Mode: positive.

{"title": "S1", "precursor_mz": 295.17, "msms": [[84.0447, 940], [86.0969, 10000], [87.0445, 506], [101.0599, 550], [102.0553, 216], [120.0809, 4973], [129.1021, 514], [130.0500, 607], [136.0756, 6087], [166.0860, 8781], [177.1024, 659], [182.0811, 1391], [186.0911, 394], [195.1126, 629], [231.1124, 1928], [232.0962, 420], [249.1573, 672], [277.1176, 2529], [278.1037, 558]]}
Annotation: Fragments with one fitting formula: 120.0809 C8H10N+, 87.0445 C4H7O2+, 86.0969 C5H12N+, 84.0447 C4H6NO+. Possible markers: 120.0809 (phenylalanine immonium), 86.0969 (leucine or isoleucine immonium). No formula scored well. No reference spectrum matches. RT 2.3 min.

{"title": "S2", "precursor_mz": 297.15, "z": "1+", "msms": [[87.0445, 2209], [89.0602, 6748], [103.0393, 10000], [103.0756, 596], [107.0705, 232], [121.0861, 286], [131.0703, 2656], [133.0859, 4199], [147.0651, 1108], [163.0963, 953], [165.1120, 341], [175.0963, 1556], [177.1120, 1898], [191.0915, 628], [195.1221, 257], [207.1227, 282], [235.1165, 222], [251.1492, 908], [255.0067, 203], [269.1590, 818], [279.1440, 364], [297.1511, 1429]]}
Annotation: Likely magnesium adduct ion: MgC10H24N3O4Na+. RT 2.5 min.

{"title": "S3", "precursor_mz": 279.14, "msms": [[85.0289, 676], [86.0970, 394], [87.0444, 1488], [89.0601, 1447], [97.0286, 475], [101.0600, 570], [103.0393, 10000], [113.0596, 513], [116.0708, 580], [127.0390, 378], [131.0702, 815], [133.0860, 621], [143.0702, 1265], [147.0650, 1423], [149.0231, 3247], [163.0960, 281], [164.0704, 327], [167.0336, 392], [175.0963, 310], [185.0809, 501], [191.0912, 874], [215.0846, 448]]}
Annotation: Fragments with one fitting formula: 89.0601 C4H9O2+, 87.0444 C4H7O2+, 85.0289 C4H5O2+. No formula scored well. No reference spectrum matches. RT 2.3 min.

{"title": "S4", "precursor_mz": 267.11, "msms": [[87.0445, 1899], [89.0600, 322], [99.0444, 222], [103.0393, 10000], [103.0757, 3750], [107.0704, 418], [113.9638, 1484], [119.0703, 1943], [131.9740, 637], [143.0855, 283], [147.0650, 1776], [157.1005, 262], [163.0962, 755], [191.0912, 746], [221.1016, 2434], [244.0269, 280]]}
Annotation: Fragments with one fitting formula: 119.0703 C5H11O3+, 103.0393 C4H7O3+, 87.0445 C4H7O2+. No formula scored well. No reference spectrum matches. RT 2.2 min.

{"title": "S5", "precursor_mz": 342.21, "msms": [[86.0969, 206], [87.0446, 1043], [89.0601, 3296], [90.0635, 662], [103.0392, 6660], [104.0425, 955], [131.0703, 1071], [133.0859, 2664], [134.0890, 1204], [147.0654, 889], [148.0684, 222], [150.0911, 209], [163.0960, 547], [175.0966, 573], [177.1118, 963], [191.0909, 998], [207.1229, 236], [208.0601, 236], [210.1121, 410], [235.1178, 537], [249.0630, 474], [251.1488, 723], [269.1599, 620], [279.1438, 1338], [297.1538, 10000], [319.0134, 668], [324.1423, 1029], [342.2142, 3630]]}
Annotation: Fragments with one fitting formula: 103.0392 C4H7O3+, 89.0601 C4H9O2+, 87.0446 C4H7O2+. Possible markers: 89.0601 (polyethylene glycol unit). No formula scored well. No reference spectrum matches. RT 2.4 min.

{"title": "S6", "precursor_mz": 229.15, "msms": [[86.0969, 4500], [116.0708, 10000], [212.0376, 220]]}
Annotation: Fragments with one fitting formula: 86.0969 C5H12N+. Possible markers: 86.0969 (leucine or isoleucine immonium). No formula scored well. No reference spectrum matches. RT 2.3 min.

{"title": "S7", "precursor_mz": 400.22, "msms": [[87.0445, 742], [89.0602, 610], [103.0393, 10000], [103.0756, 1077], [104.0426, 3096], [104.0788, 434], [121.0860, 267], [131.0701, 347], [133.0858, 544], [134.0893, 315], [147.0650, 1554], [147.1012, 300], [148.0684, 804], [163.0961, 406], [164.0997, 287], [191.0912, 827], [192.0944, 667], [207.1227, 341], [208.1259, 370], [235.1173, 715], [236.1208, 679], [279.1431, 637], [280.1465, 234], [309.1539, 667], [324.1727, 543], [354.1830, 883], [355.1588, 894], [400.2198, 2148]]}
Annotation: Fragments with one fitting formula: 103.0393 C4H7O3+, 89.0602 C4H9O2+, 87.0445 C4H7O2+. No formula scored well. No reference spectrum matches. RT 2.4 min.

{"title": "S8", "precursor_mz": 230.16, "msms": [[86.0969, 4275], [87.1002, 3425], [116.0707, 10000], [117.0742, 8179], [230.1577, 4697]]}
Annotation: No formula scored well. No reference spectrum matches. RT 2.2 min.

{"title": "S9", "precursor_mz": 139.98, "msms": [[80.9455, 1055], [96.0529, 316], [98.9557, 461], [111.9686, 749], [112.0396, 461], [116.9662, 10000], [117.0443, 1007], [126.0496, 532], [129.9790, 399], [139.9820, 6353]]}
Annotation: Reads as inorganic or metal-containing ion. RT 2.2 min.

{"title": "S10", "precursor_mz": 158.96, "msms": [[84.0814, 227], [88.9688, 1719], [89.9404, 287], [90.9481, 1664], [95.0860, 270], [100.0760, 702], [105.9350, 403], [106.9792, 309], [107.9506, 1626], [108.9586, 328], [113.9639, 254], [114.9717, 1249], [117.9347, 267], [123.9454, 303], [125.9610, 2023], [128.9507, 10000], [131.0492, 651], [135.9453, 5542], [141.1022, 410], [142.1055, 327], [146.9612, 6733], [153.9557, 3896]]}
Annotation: Reads as inorganic or metal-containing ion. RT 2.2 min.

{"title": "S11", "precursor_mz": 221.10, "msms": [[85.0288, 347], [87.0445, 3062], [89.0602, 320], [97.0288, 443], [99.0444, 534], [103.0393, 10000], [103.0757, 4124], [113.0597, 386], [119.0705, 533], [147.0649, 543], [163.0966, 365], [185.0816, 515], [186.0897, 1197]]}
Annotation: No formula scored well. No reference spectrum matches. RT 2.2 min.

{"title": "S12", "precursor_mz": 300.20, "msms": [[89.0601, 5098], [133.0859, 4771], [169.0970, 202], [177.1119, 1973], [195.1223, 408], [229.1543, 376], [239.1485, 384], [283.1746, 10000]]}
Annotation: Fragments with one fitting formula: 89.0601 C4H9O2+. Possible markers: 89.0601 (polyethylene glycol unit). No formula scored well. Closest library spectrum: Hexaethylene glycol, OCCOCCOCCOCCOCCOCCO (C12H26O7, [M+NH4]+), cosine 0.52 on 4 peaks; too weak to name it. RT 2.4 min.

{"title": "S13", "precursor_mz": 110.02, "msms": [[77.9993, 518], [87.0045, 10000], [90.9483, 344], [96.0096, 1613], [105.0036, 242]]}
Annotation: Likely magnesium adduct ion: MgC2H4N3O+. RT 2.2 min.

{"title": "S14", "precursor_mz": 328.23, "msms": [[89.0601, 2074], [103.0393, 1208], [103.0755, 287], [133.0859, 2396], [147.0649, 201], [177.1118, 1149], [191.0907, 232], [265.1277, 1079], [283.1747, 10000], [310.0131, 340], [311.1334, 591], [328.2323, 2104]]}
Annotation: Fragments with one fitting formula: 103.0393 C4H7O3+, 89.0601 C4H9O2+. Possible markers: 89.0601 (polyethylene glycol unit). No formula scored well. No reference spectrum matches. RT 2.4 min.

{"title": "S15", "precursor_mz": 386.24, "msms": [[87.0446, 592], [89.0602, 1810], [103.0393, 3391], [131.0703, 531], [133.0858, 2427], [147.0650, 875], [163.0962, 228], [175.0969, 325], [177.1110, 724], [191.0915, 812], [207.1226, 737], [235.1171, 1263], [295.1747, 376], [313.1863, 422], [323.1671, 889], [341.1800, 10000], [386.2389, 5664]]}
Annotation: Fragments with one fitting formula: 103.0393 C4H7O3+, 89.0602 C4H9O2+, 87.0446 C4H7O2+. Possible markers: 89.0602 (polyethylene glycol unit). No formula scored well. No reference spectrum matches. RT 2.4 min.

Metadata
Source: Homo sapiens
Mass spectrometer: Q Exactive
Material: feces
Method: Q Exactive
Title: AMG SeedGrant
Keywords: fecal, American gut, uk gut
